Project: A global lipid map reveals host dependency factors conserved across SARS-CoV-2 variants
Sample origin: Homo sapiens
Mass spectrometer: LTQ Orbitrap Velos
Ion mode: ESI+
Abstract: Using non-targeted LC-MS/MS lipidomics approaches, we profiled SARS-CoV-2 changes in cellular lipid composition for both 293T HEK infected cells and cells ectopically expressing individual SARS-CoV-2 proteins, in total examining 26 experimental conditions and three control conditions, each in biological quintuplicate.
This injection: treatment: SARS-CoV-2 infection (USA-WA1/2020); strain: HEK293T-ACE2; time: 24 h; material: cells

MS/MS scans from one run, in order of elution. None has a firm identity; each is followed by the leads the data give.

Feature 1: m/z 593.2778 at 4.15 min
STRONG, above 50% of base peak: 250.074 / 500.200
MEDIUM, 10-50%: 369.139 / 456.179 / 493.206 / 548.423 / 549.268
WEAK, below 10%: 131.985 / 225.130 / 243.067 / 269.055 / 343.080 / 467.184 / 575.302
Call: Best ion formula, uncertain: C35H37N4O5+. A better scan would help confirm this.

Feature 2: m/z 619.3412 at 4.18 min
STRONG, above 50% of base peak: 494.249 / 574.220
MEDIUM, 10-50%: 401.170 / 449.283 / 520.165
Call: Best ion formula, uncertain: C37H43N6O3+. A better scan would help confirm this. Some main peaks are unassigned, so the spectrum may be mixed.

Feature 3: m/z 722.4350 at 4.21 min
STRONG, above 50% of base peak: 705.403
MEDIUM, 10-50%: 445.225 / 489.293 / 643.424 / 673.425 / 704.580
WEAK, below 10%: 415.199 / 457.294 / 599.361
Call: Composition C35H64NO14+; not identified further. A better scan would help confirm this.

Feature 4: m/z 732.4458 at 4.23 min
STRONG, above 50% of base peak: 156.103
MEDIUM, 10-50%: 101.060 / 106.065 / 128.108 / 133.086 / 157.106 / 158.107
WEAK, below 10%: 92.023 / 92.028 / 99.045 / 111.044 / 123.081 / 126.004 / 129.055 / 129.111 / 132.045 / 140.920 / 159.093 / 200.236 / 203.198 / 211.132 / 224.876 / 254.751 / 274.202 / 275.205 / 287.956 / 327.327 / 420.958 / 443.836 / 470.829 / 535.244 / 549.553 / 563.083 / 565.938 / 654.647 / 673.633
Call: By mass alone: 156.103 C8H14NO2+, 133.086 C6H13O3+, 129.055 C6H9O3+, 128.108 C7H14NO+, 111.044 C6H7O2+, 106.065 C7H8N+. Commonly read as 133.086 (polyethylene glycol unit), though other structures fit.

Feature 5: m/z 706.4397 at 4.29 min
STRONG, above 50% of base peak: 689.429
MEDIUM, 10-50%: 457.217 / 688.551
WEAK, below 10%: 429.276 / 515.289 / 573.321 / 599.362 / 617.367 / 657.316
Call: Composition C35H64NO13+; not identified further. A better scan would help confirm this.

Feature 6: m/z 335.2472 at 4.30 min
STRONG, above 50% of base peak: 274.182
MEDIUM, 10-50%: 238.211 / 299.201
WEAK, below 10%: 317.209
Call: Tentative formulas, best first: C16H36N2O3P+ (score 0.20, explains 71%).

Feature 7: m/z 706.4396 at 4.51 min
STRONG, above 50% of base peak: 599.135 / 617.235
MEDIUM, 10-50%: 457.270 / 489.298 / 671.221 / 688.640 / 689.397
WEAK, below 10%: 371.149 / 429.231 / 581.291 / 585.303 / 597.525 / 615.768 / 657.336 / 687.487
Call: Composition C35H64NO13+; not identified further. A better scan would help confirm this. Some main peaks are unassigned, so the spectrum may be mixed.

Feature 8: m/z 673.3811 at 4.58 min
STRONG, above 50% of base peak: 155.071 [C8H11O3+] / 173.082 [C8H13O4+]
MEDIUM, 10-50%: 101.060 [C5H9O2+] / 111.045 [C6H7O2+] / 129.055 [C6H9O3+] / 211.134 [C12H19O3+] / 217.108 [C10H17O5+] / 255.160 [C14H23O4+] / 345.156 [C16H25O8+] / 401.219 [C20H33O8+]
WEAK, below 10%: 141.092 [C8H13O2+] / 147.066 [C6H11O4+] / 193.123 / 229.144 [C12H21O4+] / 273.171 [C14H25O5+] / 445.245 [C22H37O9+] / 573.294 / 673.383 [precursor]
Call: Best ion formula, uncertain: C34H57O13+. Another ion of the same compound would help confirm this. Estimated probability 0.79.

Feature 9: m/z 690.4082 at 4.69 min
STRONG, above 50% of base peak: 173.081 [C8H13O4+] / 255.160 [C14H23O4+] / 401.218 [C20H33O8+] / 673.382 [C34H57O13+ (loss of NH3)]
MEDIUM, 10-50%: 111.044 [C6H7O2+] / 129.055 [C6H9O3+] / 141.092 [C8H13O2+] / 155.071 [C8H11O3+] / 211.134 [C12H19O3+] / 217.108 [C10H17O5+] / 229.144 [C12H21O4+] / 345.156 [C16H25O8+] / 445.245 [C22H37O9+] / 483.297 [C26H43O8+] / 573.292 [C28H45O12+ (loss of C6H15NO)]
WEAK, below 10%: 101.060 [C5H9O2+] / 147.066 [C6H11O4+] / 193.123 [C12H17O2+] / 273.171 [C14H25O5+] / 317.197 / 339.181 [C18H27O6+] / 383.207 [C20H31O7+] / 427.235 [C22H35O8+] / 439.271 [C24H39O7+] / 629.355 [C32H53O12+ (loss of C2H7NO)] / 655.371
Call: Ion C34H60NO13+, likely [M+NH4]+ of C34H56O13; structure open. Estimated probability 0.81.

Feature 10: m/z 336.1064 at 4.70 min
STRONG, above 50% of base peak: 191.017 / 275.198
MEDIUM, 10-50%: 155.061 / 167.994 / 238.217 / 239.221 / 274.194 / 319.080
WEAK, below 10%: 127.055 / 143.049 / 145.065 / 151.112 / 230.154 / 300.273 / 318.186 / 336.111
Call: Best ion formula, uncertain: C20H18NO2S+. A better scan would help confirm this. Some main peaks are unassigned, so the spectrum may be mixed.

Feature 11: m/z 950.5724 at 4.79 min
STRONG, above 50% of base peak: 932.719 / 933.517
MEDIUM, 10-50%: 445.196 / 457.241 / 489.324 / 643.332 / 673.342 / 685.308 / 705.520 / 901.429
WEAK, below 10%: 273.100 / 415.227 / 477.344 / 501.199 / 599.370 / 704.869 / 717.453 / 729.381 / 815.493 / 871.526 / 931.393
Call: Composition C47H84NO18+; not identified further. A better scan would help confirm this. Some main peaks are unassigned, so the spectrum may be mixed.

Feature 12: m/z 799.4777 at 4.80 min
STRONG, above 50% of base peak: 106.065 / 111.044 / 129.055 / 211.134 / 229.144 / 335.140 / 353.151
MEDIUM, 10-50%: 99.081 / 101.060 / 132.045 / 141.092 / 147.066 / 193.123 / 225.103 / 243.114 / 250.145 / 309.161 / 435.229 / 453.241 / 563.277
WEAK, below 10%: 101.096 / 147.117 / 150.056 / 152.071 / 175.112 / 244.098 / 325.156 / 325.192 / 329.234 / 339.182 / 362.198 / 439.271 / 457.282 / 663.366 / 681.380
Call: By mass alone: 152.071 C8H10NO2+, 147.066 C6H11O4+, 141.092 C8H13O2+, 129.055 C6H9O3+, 111.044 C6H7O2+, 106.065 C7H8N+, 101.096 C6H13O+, 101.060 C5H9O2+, 99.081 C6H11O+.

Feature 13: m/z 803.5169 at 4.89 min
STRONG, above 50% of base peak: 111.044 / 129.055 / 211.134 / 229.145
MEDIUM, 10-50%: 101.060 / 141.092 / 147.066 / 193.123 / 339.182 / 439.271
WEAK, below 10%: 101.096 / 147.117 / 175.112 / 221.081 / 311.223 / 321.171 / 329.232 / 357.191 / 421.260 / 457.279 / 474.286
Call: By mass alone: 147.066 C6H11O4+, 141.092 C8H13O2+, 129.055 C6H9O3+, 111.044 C6H7O2+, 101.060 C5H9O2+.

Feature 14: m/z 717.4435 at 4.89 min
STRONG, above 50% of base peak: 111.044 [C6H7O2+] / 129.055 [C6H9O3+] / 143.071 [C7H11O3+] / 211.134 [C12H19O3+]
MEDIUM, 10-50%: 101.060 [C5H9O2+] / 115.076 [C6H11O2+] / 141.092 [C8H13O2+] / 229.144 [C12H21O4+]
WEAK, below 10%: 97.065 / 101.096 / 147.066 [C6H11O4+] / 161.081 [C7H13O4+] / 193.123 [C12H17O2+] / 243.160 / 339.183 [C18H27O6+] / 439.270
Call: Best ion formula, uncertain: C37H65O13+. Another ion of the same compound would help confirm this. Estimated probability 0.89.

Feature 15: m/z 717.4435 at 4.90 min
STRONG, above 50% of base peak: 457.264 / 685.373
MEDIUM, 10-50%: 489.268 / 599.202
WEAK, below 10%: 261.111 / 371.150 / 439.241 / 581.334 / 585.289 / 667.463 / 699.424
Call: Best ion formula, uncertain: C37H65O13+. Another ion of the same compound would help confirm this.

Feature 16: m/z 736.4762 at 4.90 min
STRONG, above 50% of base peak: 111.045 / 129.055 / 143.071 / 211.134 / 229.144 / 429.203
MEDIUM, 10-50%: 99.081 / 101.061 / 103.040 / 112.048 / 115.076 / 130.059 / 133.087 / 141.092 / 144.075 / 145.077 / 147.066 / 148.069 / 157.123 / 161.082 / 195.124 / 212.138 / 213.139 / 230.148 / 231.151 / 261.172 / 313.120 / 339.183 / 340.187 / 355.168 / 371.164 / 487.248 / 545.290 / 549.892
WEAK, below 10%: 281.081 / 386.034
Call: Best ion formula, uncertain: C37H68NO13+. The selected precursor is its M+2 isotope peak. Estimated probability 0.70.
